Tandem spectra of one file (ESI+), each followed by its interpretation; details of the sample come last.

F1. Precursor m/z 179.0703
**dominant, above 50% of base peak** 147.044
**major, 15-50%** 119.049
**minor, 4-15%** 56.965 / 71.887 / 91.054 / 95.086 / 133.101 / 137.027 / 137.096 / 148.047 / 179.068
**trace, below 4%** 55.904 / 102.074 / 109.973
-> [M+H]+ of C10H10O3; best candidate, uncertain: Methyl 4-hydroxycinnamate, COC(=O)C=Cc1ccc(O)cc1. Estimated probability 0.65. Observed at 3.8 min.
Candidates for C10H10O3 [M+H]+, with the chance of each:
Methyl 4-hydroxycinnamate, COC(=O)C=Cc1ccc(O)cc1: 0.65
methyl (2E)-3-(3-hydroxyphenyl)acrylate, COC(=O)C=Cc1cccc(O)c1: 0.04
none of these: 0.31
Peak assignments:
91.054: C7H7+
95.086: C7H11+
119.049: C8H7O+
147.044: C9H7O2+

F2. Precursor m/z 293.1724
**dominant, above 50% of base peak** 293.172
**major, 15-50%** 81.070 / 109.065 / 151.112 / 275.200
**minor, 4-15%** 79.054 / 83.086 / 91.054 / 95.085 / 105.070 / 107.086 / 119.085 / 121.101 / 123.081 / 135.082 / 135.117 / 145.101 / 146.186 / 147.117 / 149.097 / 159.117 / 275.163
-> C15H26NaO4+; most likely C15H26O4 as [M+Na]+. No structure assigned. A better scan would help confirm this. Estimated probability 0.70. Observed at 3.9 min.
Peak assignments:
79.054: C6H7+
81.070: C6H9+
83.086: C6H11+
91.054: C7H7+
95.085: C7H11+
105.070: C8H9+
107.086: C8H11+
109.065: C7H9O+
119.085: C9H11+
121.101: C9H13+
123.081: C8H11O+
135.117: C10H15+
145.101: C11H13+
147.117: C11H15+
149.097: C10H13O+
151.112: C10H15O+
159.117: C12H15+
293.172: C15H26NaO4+ precursor

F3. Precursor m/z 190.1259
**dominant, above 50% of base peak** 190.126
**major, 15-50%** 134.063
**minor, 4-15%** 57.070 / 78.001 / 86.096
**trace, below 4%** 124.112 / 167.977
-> C9H20NOS+; most likely C9H19NOS as [M+H]+. No structure assigned. Estimated probability 0.86. Observed at 4.0 min.
Peak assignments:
57.070: C4H9+
78.001: CH4NOS+
86.096: C5H12N+
124.112: C8H14N+
134.063: C5H12NOS+
190.126: C9H20NOS+ precursor

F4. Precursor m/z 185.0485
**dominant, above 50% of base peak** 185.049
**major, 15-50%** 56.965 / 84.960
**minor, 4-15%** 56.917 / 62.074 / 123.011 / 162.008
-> Reads as calcium adduct ion (CaC7H13O3+). Estimated probability 0.52. Observed at 4.1 min.

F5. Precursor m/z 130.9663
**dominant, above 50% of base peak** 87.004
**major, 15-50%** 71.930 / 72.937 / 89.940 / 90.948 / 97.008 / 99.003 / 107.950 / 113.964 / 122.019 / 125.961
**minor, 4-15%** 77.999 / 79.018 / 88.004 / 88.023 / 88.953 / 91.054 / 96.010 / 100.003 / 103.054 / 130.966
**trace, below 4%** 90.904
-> Reads as iron adduct ion (FeC2H5NO2+). Estimated probability 0.97. Observed at 4.2 min.

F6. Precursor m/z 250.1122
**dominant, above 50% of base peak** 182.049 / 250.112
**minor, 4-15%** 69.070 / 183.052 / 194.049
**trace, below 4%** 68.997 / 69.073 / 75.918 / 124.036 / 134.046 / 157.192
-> [M+H]+ of C11H15N5S; best candidate, uncertain: N-(3-methylbut-2-enyl)-2-methylsulfanyl-7H-purin-6-amine, CSc1nc(NCC=C(C)C)c2[nH]cnc2n1. Estimated probability 0.62. Observed at 4.2 min.
Candidates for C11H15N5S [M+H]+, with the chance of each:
N-(3-methylbut-2-enyl)-2-methylsulfanyl-7H-purin-6-amine, CSc1nc(NCC=C(C)C)c2[nH]cnc2n1: 0.62
none of these: 0.38
Peak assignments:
69.070: C5H9+
182.049: C6H8N5S+
194.049: C7H8N5S+
250.112: C11H16N5S+ precursor

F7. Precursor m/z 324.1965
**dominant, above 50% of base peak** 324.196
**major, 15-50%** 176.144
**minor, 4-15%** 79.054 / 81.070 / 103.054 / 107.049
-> Ion formula probably C21H26NO2+. A better scan would help confirm this. Estimated probability 0.89. Observed at 4.4 min.
Peak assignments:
79.054: C6H7+
81.070: C6H9+
103.054: C8H7+
107.049: C7H7O+
176.144: C12H18N+
324.196: C21H26NO2+ precursor

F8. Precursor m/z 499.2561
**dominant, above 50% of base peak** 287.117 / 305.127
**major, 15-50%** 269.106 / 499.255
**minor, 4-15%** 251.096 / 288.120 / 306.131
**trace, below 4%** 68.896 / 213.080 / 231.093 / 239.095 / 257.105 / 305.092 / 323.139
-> Ion formula probably C29H36N2NaO4+. This ion alone may not settle the call. Observed at 4.5 min.

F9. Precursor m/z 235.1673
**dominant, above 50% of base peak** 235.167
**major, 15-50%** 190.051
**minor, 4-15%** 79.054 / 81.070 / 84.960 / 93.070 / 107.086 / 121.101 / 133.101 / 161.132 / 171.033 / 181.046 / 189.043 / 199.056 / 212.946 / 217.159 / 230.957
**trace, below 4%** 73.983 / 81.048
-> Low-mass fragments fit 161.132 C12H17+, 133.101 C10H13+, 81.070 C6H9+. Observed at 4.5 min.

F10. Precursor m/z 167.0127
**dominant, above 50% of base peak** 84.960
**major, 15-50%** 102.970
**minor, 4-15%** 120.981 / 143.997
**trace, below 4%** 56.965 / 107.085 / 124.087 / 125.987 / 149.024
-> Likely inorganic or metal-containing ion. Estimated probability 0.80. Observed at 5.3 min.

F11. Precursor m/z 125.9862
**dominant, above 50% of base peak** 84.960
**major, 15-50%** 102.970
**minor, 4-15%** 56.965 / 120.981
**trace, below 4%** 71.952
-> Reads as calcium adduct ion (CaC3H4NO2+). Estimated probability 0.65. Observed at 5.3 min.

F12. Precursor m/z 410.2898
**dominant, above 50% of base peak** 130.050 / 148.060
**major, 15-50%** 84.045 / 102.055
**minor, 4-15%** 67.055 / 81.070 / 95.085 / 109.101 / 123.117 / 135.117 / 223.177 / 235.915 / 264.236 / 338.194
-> C23H40NO5+; most likely C23H39NO5 as [M+H]+. No structure assigned. Estimated probability 0.97. Observed at 5.7 min.
Peak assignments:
67.055: C5H7+
81.070: C6H9+
84.045: C4H6NO+
95.085: C7H11+
102.055: C4H8NO2+
109.101: C8H13+
123.117: C9H15+
130.050: C5H8NO3+
135.117: C10H15+
148.060: C5H10NO4+

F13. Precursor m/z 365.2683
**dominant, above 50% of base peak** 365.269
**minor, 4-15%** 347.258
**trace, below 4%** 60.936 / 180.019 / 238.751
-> Ion formula probably C22H37O4+. Estimated probability 0.88. Observed at 6.4 min.
Candidates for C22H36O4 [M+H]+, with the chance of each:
2,4-dihydroxy-6-pentadecylbenzoic acid, CCCCCCCCCCCCCCCc1cc(O)cc(O)c1C(=O)O: 0.24
none of these: 0.76
Peak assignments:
347.258: C22H35O3+
365.269: C22H37O4+ precursor

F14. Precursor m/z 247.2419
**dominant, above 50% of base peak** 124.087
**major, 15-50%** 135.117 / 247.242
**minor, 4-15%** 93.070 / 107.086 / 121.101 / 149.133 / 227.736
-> Ion formula C18H31+; adduct and structure open. A better scan would help confirm this. Much of the strong signal is not assigned to this ion. Observed at 7.8 min.

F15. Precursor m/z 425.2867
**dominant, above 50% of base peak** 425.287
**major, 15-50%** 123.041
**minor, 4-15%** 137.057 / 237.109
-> C22H42NaO6+; most likely C22H42O6 as [M+Na]+. No structure assigned. Estimated probability 0.71. Observed at 7.9 min.
Candidates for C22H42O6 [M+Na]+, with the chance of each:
Span 40, CCCCCCCCCCCCCCCC(=O)OCC(O)C1OCC(O)C1O: 0.27
none of these: 0.73
Peak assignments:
123.041: C5H8NaO2+
137.057: C6H10NaO2+
237.109: C11H18NaO4+
425.287: C22H42NaO6+ precursor

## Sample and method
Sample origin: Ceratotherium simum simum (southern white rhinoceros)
MS platform: Q Exactive
Study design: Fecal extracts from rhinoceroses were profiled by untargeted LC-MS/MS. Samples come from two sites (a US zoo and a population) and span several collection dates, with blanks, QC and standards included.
Latitude and longitude as deposited: 32.88 N, 117.23 W
Method: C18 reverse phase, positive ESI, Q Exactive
Setting: zoo
Material: feces
Sex: female
Extract: methanol-water (1:1)
Health: healthy
Data set: SD Zoo - Rhino fecal samples 2019
